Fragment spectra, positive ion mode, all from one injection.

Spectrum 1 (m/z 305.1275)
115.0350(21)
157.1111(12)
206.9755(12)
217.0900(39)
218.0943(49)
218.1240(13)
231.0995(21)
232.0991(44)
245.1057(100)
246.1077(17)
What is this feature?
Best ion formula, uncertain: C19H17N2O2+. Observed at 5.7 min.

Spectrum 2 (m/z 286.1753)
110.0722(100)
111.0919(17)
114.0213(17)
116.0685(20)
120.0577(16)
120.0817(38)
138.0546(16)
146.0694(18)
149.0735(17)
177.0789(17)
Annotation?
Tentative formulas, best first: C13H24N3O4+ (score 0.12, explains 73%). By mass alone: 120.0817 C8H10N+, 111.0919 C6H11N2+. Possible markers: 120.0817 (phenylalanine immonium). Observed at 2.5 min.

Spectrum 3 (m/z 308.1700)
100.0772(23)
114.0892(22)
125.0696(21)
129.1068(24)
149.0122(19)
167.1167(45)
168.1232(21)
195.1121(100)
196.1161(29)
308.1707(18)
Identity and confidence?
No annotation. Observed at 2.1 min.

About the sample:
Study organism: Homo sapiens
Acquired on: maXis
Preparation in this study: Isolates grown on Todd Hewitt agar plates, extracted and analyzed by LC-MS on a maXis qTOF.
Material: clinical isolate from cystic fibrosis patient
Medium: Todd Hewitt agar
Study: CF Strains Todd Hewitt Agar
